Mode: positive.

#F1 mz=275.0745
strong (>30%): 72.081 [C4H10N+] 159.028 [C5H4N4NaO+ (C5H8O3 lost)]
medium (5-30%): 86.096 116.071 [C5H10NO2+ (C5H2N3NaO2 lost)] 132.066 [C5H10NO3+ (C5H2N3NaO lost)] 143.118 171.149 173.128 199.144
weak (<5%): 129.102
Which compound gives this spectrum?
Tentatively Deoxyinosine, O=c1[nH]cnc2c1ncn2C1CC(O)C(CO)O1 (C10H12N4O4, [M+Na]+). Retention time: 0.4 min.
Candidates for C10H12N4O4 [M+Na]+, with the chance of each: 0.58 Deoxyinosine, O=c1[nH]cnc2c1ncn2C1CC(O)C(CO)O1; 0.42 none of these

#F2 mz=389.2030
strong (>30%): 86.096 [C5H12N+]
medium (5-30%): 72.081 [C4H10N+] 84.044 [C4H6NO+] 84.081 [C5H10N+] 102.055 [C4H8NO2+] 129.102 [C6H13N2O+] 130.050 [C5H8NO3+] 143.118 [C7H15N2O+] 147.076 [C5H11N2O3+] 148.060 [C5H10NO4+] 157.134 [C8H17N2O+] 161.092 [C6H13N2O3+] 164.070 [C9H10NO2+] 171.113 [C8H15N2O2+] 185.129 [C9H17N2O2+] 185.165 [C10H21N2O+] 187.071 [C7H11N2O4+] 197.128 [C10H17N2O2+ (C6H12N2O5 lost)] 201.087 [C8H13N2O4+ (C8H16N2O3 lost)] 215.139 [C10H19N2O3+ (C6H10N2O4 lost)] 229.118 [C10H17N2O4+ (C6H12N2O3 lost)] 242.150 [C11H20N3O3+ (C5H9NO4 lost)]
What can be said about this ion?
Best ion formula, uncertain: C16H29N4O7+. This ion alone may not settle the call. Retention time: 0.5 min.

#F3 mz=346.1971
strong (>30%): 72.081 [C4H10N+] 86.096 [C5H12N+] 185.165 [C10H21N2O+ (C5H7NO5 lost)]
medium (5-30%): 213.160 [C11H21N2O2+ (C4H7NO4 lost)] 247.129 [C10H19N2O5+ (C5H9NO lost)]
weak (<5%): 186.168 233.113 [C9H17N2O5+ (C6H11NO lost)]
Which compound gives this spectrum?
Likely formula C15H27N3O6 ([M+H]+, ion C15H28N3O6+). Likely class: Polypeptides. Retention time: 0.5 min.
Candidates for C15H27N3O6 [M+H]+, with the chance of each: 0.11 Val-Leu-Asp, CC(C)CC(NC(=O)C(N)C(C)C)C(=O)NC(CC(=O)O)C(=O)O; 0.05 Val-Ile-Asp, CCC(C)C(NC(=O)C(N)C(C)C)C(=O)NC(CC(=O)O)C(=O)O; 0.03 Leu-Val-Asp, CC(C)CC(N)C(=O)NC(C(=O)NC(CC(=O)O)C(=O)O)C(C)C; 0.81 none of these

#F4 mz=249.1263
strong (>30%): 72.081 [C4H10N+ (C6H11NO3S lost)] 104.053 [C4H10NS+ (C6H11NO3 lost)]
medium (5-30%): 55.055 [C4H7+ (C6H14N2O3S lost)] 56.050 [C3H6N+ (C7H15NO3S lost)] 61.011 [C2H5S+ (C8H16N2O3 lost)] 70.065 [C4H8N+ (C6H13NO3S lost)] 86.097 [C5H12N+ (C5H9NO3S lost)] 106.049 116.070 [C5H10NO2+ (C5H11NOS lost)] 117.074 150.058 [C5H12NO2S+ (C5H9NO lost)] 201.123 [C9H17N2O3+ (CH4S lost)] 249.127 [C10H21N2O3S+ precursor]
weak (<5%): 110.071
Which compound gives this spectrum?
Tentatively met-val, CSCCC(N)C(=O)NC(C(=O)O)C(C)C or a related isomer (C10H20N2O3S, [M+H]+). Likely class: Carboxylic acids and derivatives. Retention time: 0.6 min.
Candidates for C10H20N2O3S [M+H]+, with the chance of each: 0.11 met-val, CSCCC(N)C(=O)NC(C(=O)O)C(C)C; 0.05 CSCCC(NC(=O)C(N)C(C)C)C(=O)O; 0.84 none of these

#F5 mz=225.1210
strong (>30%): 225.121 [C9H18N2NaO3+ precursor]
medium (5-30%): 70.065 [C4H8N+ (C5H10NNaO3 lost)] 73.029 [C3H5O2+ (C6H13N2NaO lost)] 84.044 [C4H6NO+ (C5H12NNaO2 lost)] 84.081 [C5H10N+ (C4H8NNaO3 lost)] 86.096 [C5H12N+ (C4H6NNaO3 lost)] 112.037 [C3H7NNaO2+ (C6H11NO lost)] 120.081 [C8H10N+ (CH8NNaO3 lost)] 129.102 [C6H13N2O+ (C3H5NaO2 lost)] 164.071 209.091
weak (<5%): 72.081 [C4H10N+ (C5H8NNaO3 lost)] 88.112 [C5H14N+ (C4H4NNaO3 lost)] 89.059 [C4H9O2+ (C5H9N2NaO lost)] 99.044 [C5H7O2+ (C4H11N2NaO lost)] 127.050 [C5H7N2O2+ (C4H11NaO lost)] 136.076 [C8H10NO+ (CH8NNaO2 lost)] 154.084 [C6H13NNaO2+ (C3H5NO lost)] 156.974 164.920 166.118 175.119
What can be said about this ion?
Likely formula C9H18N2O3 ([M+Na]+, ion C9H18N2NaO3+). Likely class: Carboxylic acids and derivatives. This ion alone may not settle the call. Retention time: 0.4 min.

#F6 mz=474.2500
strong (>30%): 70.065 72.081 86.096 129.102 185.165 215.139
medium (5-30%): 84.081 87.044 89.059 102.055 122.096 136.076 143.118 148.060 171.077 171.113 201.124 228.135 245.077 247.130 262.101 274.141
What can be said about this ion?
By mass alone: 171.113 C8H15N2O2+, 136.076 C8H10NO+, 122.096 C8H12N+, 102.055 C4H8NO2+, 89.059 C4H9O2+, 87.044 C4H7O2+, 86.096 C5H12N+, 84.081 C5H10N+, 72.081 C4H10N+, 70.065 C4H8N+. Retention time: 0.7 min.

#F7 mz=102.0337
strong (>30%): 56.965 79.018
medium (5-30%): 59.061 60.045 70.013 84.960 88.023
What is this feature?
No annotation. Retention time: 0.6 min.

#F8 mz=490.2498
strong (>30%): 72.081 [C4H10N+] 86.096 [C5H12N+]
medium (5-30%): 70.066 [C4H8N+] 74.060 [C3H8NO+] 84.045 [C4H6NO+] 101.071 [C4H9N2O+] 102.055 [C4H8NO2+] 143.118 [C7H15N2O+] 157.097 [C7H13N2O2+] 157.134 [C8H17N2O+] 159.076 [C6H11N2O3+] 171.113 [C8H15N2O2+] 183.113 [C9H15N2O2+] 185.129 [C9H17N2O2+] 185.165 [C10H21N2O+] 197.129 [C10H17N2O2+] 201.124 [C9H17N2O3+] 203.103 [C8H15N2O4+] 213.159 [C11H21N2O2+] 215.140 [C10H19N2O3+] 230.114 [C9H16N3O4+] 231.097 [C9H15N2O5+]
What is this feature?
Best ion formula, uncertain: C20H36N5O9+. This scan alone may not settle the call. Retention time: 0.7 min.

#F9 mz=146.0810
strong (>30%): 86.096 105.070 146.081 [C6H12NO3+ precursor]
medium (5-30%): 57.034 [C3H5O+ (C3H7NO2 lost)] 99.044 [C5H7O2+ (CH5NO lost)] 100.076 [C5H10NO+ (CH2O2 lost)] 116.070 [C5H10NO2+ (CH2O lost)] 122.019
weak (<5%): 69.034 [C4H5O+ (C2H7NO2 lost)] 69.070 [C5H9+ (CH3NO3 lost)] 71.049 [C4H7O+ (C2H5NO2 lost)] 81.034 [C5H5O+ (CH7NO2 lost)] 82.065 [C5H8N+ (CH2O2 + H2O lost)] 84.960 85.028 [C4H5O2+ (C2H7NO lost)] 86.060 [C4H8NO+ (C2H4O2 lost)] 87.044 [C4H7O2+ (C2H5NO lost)] 100.047 106.073 118.065 124.015 127.039
What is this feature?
Best ion formula, uncertain: C6H12NO3+. Retention time: 0.7 min.

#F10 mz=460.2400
strong (>30%): 70.065 [C4H8N+] 72.081 [C4H10N+] 73.029 [C3H5O2+] 86.096 [C5H12N+] 89.060 [C4H9O2+] 133.086 [C6H13O3+]
medium (5-30%): 84.045 [C4H6NO+] 101.071 [C4H9N2O+] 102.055 [C4H8NO2+] 129.102 [C6H13N2O+] 148.060 [C5H10NO4+] 157.134 [C8H17N2O+] 171.112 [C8H15N2O2+] 177.112 [C8H17O4+] 185.129 [C9H17N2O2+] 185.165 [C10H21N2O+] 201.087 [C8H13N2O4+] 201.124 [C9H17N2O3+] 215.139 [C10H19N2O3+] 229.118 [C10H17N2O4+] 231.098 [C9H15N2O5+] 245.113 [C10H17N2O5+]
What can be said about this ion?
Likely formula C19H33N5O8 ([M+H]+, ion C19H34N5O8+). This scan alone may not settle the call. Retention time: 0.7 min.

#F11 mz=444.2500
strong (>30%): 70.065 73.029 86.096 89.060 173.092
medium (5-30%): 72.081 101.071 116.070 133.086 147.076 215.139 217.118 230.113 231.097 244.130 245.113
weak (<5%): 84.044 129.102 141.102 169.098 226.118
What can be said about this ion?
By mass alone: 173.092 C7H13N2O3+, 147.076 C5H11N2O3+, 116.070 C5H10NO2+, 101.071 C4H9N2O+, 89.060 C4H9O2+, 86.096 C5H12N+, 73.029 C3H5O2+, 72.081 C4H10N+, 70.065 C4H8N+. Retention time: 0.6 min.

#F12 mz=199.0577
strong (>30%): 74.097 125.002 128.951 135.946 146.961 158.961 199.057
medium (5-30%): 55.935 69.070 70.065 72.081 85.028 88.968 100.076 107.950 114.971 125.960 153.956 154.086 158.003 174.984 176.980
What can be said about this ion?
Best ion formula, uncertain: C7H12NaO5+. This ion alone may not settle the call. Some main peaks are unassigned, so the spectrum may be mixed. Retention time: 0.7 min.

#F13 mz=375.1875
strong (>30%): 72.081 [C4H10N+] 86.096 [C5H12N+]
medium (5-30%): 84.044 [C4H6NO+] 102.055 [C4H8NO2+] 129.066 [C5H9N2O2+] 129.102 [C6H13N2O+] 130.050 [C5H8NO3+] 133.061 [C4H9N2O3+] 134.045 [C4H8NO4+] 137.046 [C5H5N4O+] 143.118 [C7H15N2O+] 147.076 [C5H11N2O3+] 148.061 [C5H10NO4+] 171.113 [C8H15N2O2+] 183.113 [C9H15N2O2+ (C6H12N2O5 lost)] 187.071 [C7H11N2O4+ (C8H16N2O3 lost)] 197.129 [C10H17N2O2+ (C5H10N2O5 lost)] 200.139 [C9H18N3O2+ (C6H9NO5 lost)] 201.123 [C9H17N2O3+ (C6H10N2O4 lost)] 215.139 [C10H19N2O3+ (C5H8N2O4 lost)] 228.134 [C10H18N3O3+ (C5H9NO4 lost)] 229.118 [C10H17N2O4+ (C5H10N2O3 lost)]
Annotation?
Tentatively Leu-Asp-Gln, CC(C)CC(N)C(=O)NC(CC(=O)O)C(=O)NC(CCC(N)=O)C(=O)O or a related isomer (C15H26N4O7, [M+H]+). Likely class: Polypeptides. Retention time: 0.4 min.
Candidates for C15H26N4O7 [M+H]+, with the chance of each: 0.16 Leu-Asp-Gln, CC(C)CC(N)C(=O)NC(CC(=O)O)C(=O)NC(CCC(N)=O)C(=O)O; 0.84 none of these

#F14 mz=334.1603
strong (>30%): 86.096 [C5H12N+] 173.128 [C8H17N2O2+ (C5H7NO5 lost)] 187.144 [C9H19N2O2+ (C4H5NO5 lost)] 201.123 [C9H17N2O3+ (C4H7NO4 lost)]
medium (5-30%): 60.045 [C2H6NO+] 72.081 [C4H10N+] 74.060 [C3H8NO+] 84.044 [C4H6NO+] 87.055 [C3H7N2O+] 88.039 [C3H6NO2+] 101.071 [C4H9N2O+] 129.102 [C6H13N2O+] 141.102 [C7H13N2O+ (C6H11NO6 lost)] 159.112 [C7H15N2O2+ (C6H9NO5 lost)] 171.076 [C7H11N2O3+ (C6H13NO4 lost)] 183.112 [C9H15N2O2+ (C4H9NO5 lost)] 187.108 [C8H15N2O3+ (C5H9NO4 lost)] 189.087 [C7H13N2O4+ (C6H11NO3 lost)] 215.139 [C10H19N2O3+ (C3H5NO4 lost)] 217.082 [C8H13N2O5+ (C5H11NO2 lost)] 229.118 [C10H17N2O4+ (C3H7NO3 lost)] 334.158 [C13H24N3O7+ precursor]
Annotation?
Likely formula C13H23N3O7 ([M+H]+, ion C13H24N3O7+). Likely class: Polypeptides. Retention time: 0.4 min.
Candidates for C13H23N3O7 [M+H]+, with the chance of each: 0.11 Ser-Leu-Asp, CC(C)CC(NC(=O)C(N)CO)C(=O)NC(CC(=O)O)C(=O)O; 0.03 Ser-Ile-Asp, CCC(C)C(NC(=O)C(N)CO)C(=O)NC(CC(=O)O)C(=O)O; 0.86 none of these

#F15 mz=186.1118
strong (>30%): 186.112 [C9H16NO3+ precursor]
medium (5-30%): 55.935 70.065 [C4H8N+ (C5H8O3 lost)] 82.065 [C5H8N+ (C4H8O3 lost)] 84.960 86.096 [C5H12N+ (C4H4O3 lost)] 88.112 [C5H14N+ (C4H2O3 lost)] 126.055 [C6H8NO2+ (C3H8O lost)] 128.951 163.940 181.951
weak (<5%): 72.081 [C4H10N+ (C5H6O3 lost)] 84.044 [C4H6NO+ (C5H10O2 lost)] 84.081 [C5H10N+ (C4H6O3 lost)] 85.028 [C4H5O2+ (C5H11NO lost)] 87.100 90.947 105.935 119.975 123.945 129.102 146.961
Best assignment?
Likely formula C9H15NO3 ([M+H]+, ion C9H16NO3+). Retention time: 0.5 min.

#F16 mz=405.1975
strong (>30%): 72.081 [C4H10N+] 86.096 [C5H12N+]
medium (5-30%): 70.065 [C4H8N+] 74.060 [C3H8NO+] 84.044 [C4H6NO+] 102.055 [C4H8NO2+] 120.065 [C4H10NO3+] 131.081 [C5H11N2O2+] 143.118 [C7H15N2O+] 157.134 [C8H17N2O+] 159.076 [C6H11N2O3+] 171.149 [C9H19N2O+] 173.092 [C7H13N2O3+] 173.128 [C8H17N2O2+] 183.113 [C9H15N2O2+] 187.071 [C7H11N2O4+] 187.143 [C9H19N2O2+] 199.144 [C10H19N2O2+] 201.123 [C9H17N2O3+] 205.082 [C7H13N2O5+] 217.082 [C8H13N2O5+ (C8H16N2O3 lost)] 233.042
Identity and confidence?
Likely formula C16H28N4O8 ([M+H]+, ion C16H29N4O8+). Retention time: 0.5 min.

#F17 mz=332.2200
strong (>30%): 86.096 [C5H12N+] 185.165 [C10H21N2O+ (C5H9NO4 lost)]
medium (5-30%): 72.081 [C4H10N+] 90.055 [C3H8NO2+] 197.128 [C10H17N2O2+ (C5H13NO3 lost)] 199.180 [C11H23N2O+ (C4H7NO4 lost)] 201.087 [C8H13N2O4+ (C7H17NO lost)] 213.160 [C11H21N2O2+ (C4H9NO3 lost)] 215.139 [C10H19N2O3+ (C5H11NO2 lost)] 243.134 [C11H19N2O4+ (C4H11NO lost)]
weak (<5%): 84.045 [C4H6NO+]
Annotation?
Tentatively Leu-Val-Thr, CC(C)CC(N)C(=O)NC(C(=O)NC(C(=O)O)C(C)O)C(C)C or a related isomer (C15H29N3O5, [M+H]+). Likely class: Polypeptides. Retention time: 0.7 min.
Candidates for C15H29N3O5 [M+H]+, with the chance of each: 0.09 Leu-Val-Thr, CC(C)CC(N)C(=O)NC(C(=O)NC(C(=O)O)C(C)O)C(C)C; 0.05 Val-Leu-Thr, CC(C)CC(NC(=O)C(N)C(C)C)C(=O)NC(C(=O)O)C(C)O; 0.04 Ile-Val-Thr, CCC(C)C(N)C(=O)NC(C(=O)NC(C(=O)O)C(C)O)C(C)C; 0.82 none of these

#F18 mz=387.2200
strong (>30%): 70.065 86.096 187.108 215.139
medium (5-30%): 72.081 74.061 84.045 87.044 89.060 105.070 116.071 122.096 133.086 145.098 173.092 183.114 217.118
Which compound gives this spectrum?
By mass alone: 173.092 C7H13N2O3+, 122.096 C8H12N+, 116.071 C5H10NO2+, 105.070 C8H9+, 89.060 C4H9O2+, 87.044 C4H7O2+, 86.096 C5H12N+, 84.045 C4H6NO+, 74.061 C3H8NO+, 72.081 C4H10N+, 70.065 C4H8N+. Retention time: 0.6 min.

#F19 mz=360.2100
strong (>30%): 72.081 [C4H10N+] 86.096 [C5H12N+] 185.165 [C10H21N2O+ (C6H9NO5 lost)]
medium (5-30%): 105.070 [C8H9+] 122.096 [C8H12N+] 136.076 [C8H10NO+] 148.060 [C5H10NO4+] 213.160 [C11H21N2O2+ (C5H9NO4 lost)] 247.128 [C10H19N2O5+ (C6H11NO lost)]
weak (<5%): 130.050 [C5H8NO3+] 261.144 [C11H21N2O5+ (C5H9NO lost)]
Annotation?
Likely formula C16H29N3O6 ([M+H]+, ion C16H30N3O6+). This scan alone may not settle the call. Retention time: 0.6 min.
Candidates for C16H29N3O6 [M+H]+, with the chance of each: 0.04 Val-Ile-Glu, CCC(C)C(NC(=O)C(N)C(C)C)C(=O)NC(CCC(=O)O)C(=O)O; 0.03 Leu-Val-Glu, CC(C)CC(N)C(=O)NC(C(=O)NC(CCC(=O)O)C(=O)O)C(C)C; 0.03 Ile-Val-Glu, CCC(C)C(N)C(=O)NC(C(=O)NC(CCC(=O)O)C(=O)O)C(C)C; 0.90 none of these

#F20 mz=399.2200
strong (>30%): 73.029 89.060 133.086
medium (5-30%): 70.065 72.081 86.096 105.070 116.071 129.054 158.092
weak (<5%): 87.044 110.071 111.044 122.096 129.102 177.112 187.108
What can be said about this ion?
By mass alone: 158.092 C6H12N3O2+, 116.071 C5H10NO2+, 105.070 C8H9+, 89.060 C4H9O2+, 86.096 C5H12N+, 73.029 C3H5O2+, 72.081 C4H10N+, 70.065 C4H8N+. Retention time: 0.6 min.

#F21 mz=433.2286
strong (>30%): 72.081 [C4H10N+] 86.096 [C5H12N+] 187.108 [C8H15N2O3+]
medium (5-30%): 70.065 [C4H8N+] 74.060 [C3H8NO+] 84.044 [C4H6NO+] 89.060 [C4H9O2+] 102.055 [C4H8NO2+] 148.060 [C5H10NO4+] 159.076 [C6H11N2O3+] 173.129 [C8H17N2O2+] 185.165 [C10H21N2O+] 187.072 [C7H11N2O4+] 187.144 [C9H19N2O2+] 197.128 [C10H17N2O2+] 201.087 [C8H13N2O4+] 201.123 [C9H17N2O3+] 215.103 [C9H15N2O4+] 215.138 [C10H19N2O3+] 219.097 [C8H15N2O5+] 219.134 [C9H19N2O4+] 229.118 [C10H17N2O4+]
What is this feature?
Best ion formula, uncertain: C18H33N4O8+. This ion alone may not settle the call. Retention time: 0.6 min.

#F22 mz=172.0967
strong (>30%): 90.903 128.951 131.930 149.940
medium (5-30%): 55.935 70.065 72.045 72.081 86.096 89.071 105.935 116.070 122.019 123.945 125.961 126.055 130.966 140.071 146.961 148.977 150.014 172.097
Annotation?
Likely formula C8H13NO3 ([M+H]+, ion C8H14NO3+). Some main peaks are unassigned, so the spectrum may be mixed. Retention time: 0.5 min.

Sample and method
Source given for the study: environmental samples
Mass spectrometer: Q Exactive
Preparation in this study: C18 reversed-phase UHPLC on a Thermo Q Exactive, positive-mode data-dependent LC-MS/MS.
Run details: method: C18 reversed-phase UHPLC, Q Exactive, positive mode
Study: EMP 500 Metabolomics
MassIVE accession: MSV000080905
